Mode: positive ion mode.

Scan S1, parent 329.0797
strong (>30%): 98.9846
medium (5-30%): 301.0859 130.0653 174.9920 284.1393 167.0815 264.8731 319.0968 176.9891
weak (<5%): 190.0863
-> Mass differences fit CO to 301.0859. Low-mass fragments fit 130.0653 C9H8N+. Commonly read as 130.0653 (indole methylene), though other structures fit. tR 3.8 min.

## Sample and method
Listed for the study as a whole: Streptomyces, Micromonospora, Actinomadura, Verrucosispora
Mass spectrometer: Q Exactive
Study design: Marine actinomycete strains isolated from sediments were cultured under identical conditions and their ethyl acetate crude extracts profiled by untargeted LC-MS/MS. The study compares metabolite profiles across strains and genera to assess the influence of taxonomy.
Run details: time: 7 days; strain: PTE-028; material: bacterial culture crude extract; method: Q Exactive, C18, positive mode; medium: medium A1; extract: ethyl acetate
Study: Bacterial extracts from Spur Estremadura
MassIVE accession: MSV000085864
